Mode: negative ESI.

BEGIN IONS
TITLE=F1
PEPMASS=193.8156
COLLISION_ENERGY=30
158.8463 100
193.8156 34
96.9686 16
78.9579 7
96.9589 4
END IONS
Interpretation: Reads as inorganic or metal-containing ion. (p = 0.80). Retention 66 s.

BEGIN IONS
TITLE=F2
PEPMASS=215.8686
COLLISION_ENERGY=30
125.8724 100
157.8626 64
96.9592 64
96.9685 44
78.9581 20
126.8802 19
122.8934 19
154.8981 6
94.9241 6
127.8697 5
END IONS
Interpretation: Reads as inorganic or metal-containing ion. (p = 0.80). Retention 66 s.

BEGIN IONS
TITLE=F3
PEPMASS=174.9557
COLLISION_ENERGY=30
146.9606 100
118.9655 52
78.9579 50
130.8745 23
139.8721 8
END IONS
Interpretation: Reads as inorganic or metal-containing ion. (p = 0.80). Retention 66 s.

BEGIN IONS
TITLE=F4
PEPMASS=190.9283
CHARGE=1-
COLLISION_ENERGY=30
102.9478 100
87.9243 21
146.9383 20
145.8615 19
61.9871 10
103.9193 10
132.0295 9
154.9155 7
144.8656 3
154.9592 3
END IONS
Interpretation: Reads as inorganic or metal-containing ion. (p = 0.80). Retention 67 s.

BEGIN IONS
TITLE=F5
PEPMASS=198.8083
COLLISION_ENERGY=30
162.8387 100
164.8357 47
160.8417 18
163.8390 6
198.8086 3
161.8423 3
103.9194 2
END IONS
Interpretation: Reads as inorganic or metal-containing ion. (p = 0.80). Retention 68 s.

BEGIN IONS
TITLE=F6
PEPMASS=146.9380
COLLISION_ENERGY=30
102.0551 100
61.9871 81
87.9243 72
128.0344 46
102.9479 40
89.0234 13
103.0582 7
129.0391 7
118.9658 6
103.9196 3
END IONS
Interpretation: Reads as inorganic or metal-containing ion. This scan alone may not settle the call. (p = 0.77) The spectrum may be mixed. Retention 68 s.

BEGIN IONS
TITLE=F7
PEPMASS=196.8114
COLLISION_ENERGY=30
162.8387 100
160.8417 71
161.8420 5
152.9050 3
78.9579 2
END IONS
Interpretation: Reads as inorganic or metal-containing ion. (p = 0.80). Retention 68 s.

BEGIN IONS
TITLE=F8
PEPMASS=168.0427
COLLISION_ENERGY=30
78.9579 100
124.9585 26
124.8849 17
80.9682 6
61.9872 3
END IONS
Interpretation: Ion formula probably C4H11NO4P-. This scan alone may not settle the call. Retention 68 s.

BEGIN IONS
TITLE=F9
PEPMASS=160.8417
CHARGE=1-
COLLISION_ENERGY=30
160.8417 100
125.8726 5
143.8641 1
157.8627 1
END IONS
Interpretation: Reads as inorganic or metal-containing ion. (p = 0.80). Retention 69 s.

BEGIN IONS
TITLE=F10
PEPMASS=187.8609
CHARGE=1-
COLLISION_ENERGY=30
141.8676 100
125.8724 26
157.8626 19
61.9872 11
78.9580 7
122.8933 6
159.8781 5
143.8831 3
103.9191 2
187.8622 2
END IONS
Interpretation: Reads as inorganic or metal-containing ion. (p = 0.80) The spectrum may be mixed. Retention 69 s.

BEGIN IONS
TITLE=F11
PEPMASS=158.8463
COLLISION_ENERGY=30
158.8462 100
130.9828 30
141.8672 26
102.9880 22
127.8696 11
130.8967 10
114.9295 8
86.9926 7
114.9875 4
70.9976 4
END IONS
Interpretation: Reads as inorganic or metal-containing ion. (p = 0.80). Retention 69 s.

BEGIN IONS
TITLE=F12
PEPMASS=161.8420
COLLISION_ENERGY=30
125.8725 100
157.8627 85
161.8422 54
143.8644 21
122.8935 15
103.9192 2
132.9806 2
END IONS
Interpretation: Reads as inorganic or metal-containing ion. (p = 0.80) The spectrum may be mixed. Retention 69 s.

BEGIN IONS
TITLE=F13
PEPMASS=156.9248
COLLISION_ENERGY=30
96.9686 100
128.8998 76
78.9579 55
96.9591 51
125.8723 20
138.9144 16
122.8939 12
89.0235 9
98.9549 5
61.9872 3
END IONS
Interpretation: Reads as inorganic or metal-containing ion. (p = 0.80) The spectrum may be mixed. Retention 69 s.

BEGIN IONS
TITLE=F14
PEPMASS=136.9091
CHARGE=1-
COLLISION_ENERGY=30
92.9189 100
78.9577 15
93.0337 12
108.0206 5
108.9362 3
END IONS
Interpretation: Neutral losses: CO2 to 92.9189. No confident formula. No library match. Retention 69 s.

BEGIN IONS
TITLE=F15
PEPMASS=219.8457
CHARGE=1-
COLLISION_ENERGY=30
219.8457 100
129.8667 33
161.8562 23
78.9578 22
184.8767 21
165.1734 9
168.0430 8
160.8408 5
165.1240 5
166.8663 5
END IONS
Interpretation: Reads as inorganic or metal-containing ion. (p = 0.80). Retention 70 s.

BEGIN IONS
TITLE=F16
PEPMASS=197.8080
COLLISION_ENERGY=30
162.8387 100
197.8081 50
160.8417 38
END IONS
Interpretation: Reads as inorganic or metal-containing ion. (p = 0.65). Retention 70 s.

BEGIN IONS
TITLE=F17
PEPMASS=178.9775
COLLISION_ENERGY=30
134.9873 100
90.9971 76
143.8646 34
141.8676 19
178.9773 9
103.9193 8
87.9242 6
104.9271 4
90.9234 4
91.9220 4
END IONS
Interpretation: Reads as inorganic or metal-containing ion. (p = 0.80). Retention 70 s.

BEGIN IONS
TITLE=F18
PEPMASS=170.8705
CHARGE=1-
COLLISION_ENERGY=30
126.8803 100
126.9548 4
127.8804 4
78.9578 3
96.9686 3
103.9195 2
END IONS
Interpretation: Reads as inorganic or metal-containing ion. (p = 0.80). Retention 70 s.

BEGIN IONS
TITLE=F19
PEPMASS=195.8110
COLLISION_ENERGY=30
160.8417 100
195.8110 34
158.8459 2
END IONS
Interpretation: Reads as inorganic or metal-containing ion. This scan alone may not settle the call. (p = 0.78). Retention 71 s.

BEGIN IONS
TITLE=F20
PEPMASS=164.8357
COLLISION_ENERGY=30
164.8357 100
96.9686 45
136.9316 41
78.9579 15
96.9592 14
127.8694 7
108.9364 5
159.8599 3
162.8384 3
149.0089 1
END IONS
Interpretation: Reads as inorganic or metal-containing ion. (p = 0.80). Retention 71 s.

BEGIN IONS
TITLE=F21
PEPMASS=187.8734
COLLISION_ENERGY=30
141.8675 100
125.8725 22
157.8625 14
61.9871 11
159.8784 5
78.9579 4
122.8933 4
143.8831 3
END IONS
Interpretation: Reads as inorganic or metal-containing ion. (p = 0.80) The spectrum may be mixed. Retention 71 s.

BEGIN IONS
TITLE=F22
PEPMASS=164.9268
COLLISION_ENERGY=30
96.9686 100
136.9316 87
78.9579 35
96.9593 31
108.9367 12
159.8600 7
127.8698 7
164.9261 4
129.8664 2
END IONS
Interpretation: Reads as inorganic or metal-containing ion. (p = 0.80) The spectrum may be mixed. Retention 71 s.

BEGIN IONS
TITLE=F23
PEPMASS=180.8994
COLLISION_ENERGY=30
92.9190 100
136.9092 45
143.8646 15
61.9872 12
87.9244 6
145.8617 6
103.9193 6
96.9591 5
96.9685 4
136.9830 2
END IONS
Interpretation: Reads as inorganic or metal-containing ion. (p = 0.80). Retention 72 s.

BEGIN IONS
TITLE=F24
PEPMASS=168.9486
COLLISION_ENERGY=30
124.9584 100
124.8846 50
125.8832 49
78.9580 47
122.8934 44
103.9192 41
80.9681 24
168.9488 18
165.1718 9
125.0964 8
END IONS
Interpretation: Reads as inorganic or metal-containing ion. (p = 0.80). Retention 72 s.

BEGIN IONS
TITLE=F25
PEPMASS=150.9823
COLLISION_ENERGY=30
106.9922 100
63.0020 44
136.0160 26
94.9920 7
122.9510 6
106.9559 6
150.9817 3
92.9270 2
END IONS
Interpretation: Ion formula probably C2H3N2O4S-. (p = 0.64). Retention 73 s.

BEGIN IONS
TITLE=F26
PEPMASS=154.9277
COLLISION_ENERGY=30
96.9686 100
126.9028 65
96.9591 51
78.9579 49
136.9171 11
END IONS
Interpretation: Reads as inorganic or metal-containing ion. (p = 0.80). Retention 73 s.

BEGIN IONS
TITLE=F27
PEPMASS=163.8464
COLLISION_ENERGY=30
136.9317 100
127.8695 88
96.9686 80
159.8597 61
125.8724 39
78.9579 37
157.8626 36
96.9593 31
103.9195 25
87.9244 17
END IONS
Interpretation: Reads as inorganic or metal-containing ion. (p = 0.80). Retention 73 s.

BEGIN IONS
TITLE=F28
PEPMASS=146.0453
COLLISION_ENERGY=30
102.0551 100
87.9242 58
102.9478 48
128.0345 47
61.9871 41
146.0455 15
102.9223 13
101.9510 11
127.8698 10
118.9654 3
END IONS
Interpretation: Composition C5H8NO4-; not identified further. This scan alone may not settle the call. Retention 73 s.

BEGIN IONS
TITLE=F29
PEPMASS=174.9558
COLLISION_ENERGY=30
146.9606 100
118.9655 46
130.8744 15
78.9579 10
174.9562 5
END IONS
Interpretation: Probably not a sample metabolite as such: calcium adduct ion, CaC3H3O6-. (p = 0.89). Retention 74 s.

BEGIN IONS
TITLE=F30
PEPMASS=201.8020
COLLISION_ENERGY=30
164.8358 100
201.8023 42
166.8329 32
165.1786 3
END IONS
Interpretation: Reads as inorganic or metal-containing ion. This scan alone may not settle the call. (p = 0.78). Retention 74 s.

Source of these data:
Source: Homo sapiens
Instrument: Thermo Q Exactive Orbitrap
Preparation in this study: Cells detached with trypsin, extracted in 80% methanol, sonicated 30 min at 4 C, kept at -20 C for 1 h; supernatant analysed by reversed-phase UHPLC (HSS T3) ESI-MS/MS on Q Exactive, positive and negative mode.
Time: 24 h
Strain: 5637 bladder cancer cell line
Method: negative mode, reversed phase
Material: cultured cells
Run details: sample source: 5637 cells
Study: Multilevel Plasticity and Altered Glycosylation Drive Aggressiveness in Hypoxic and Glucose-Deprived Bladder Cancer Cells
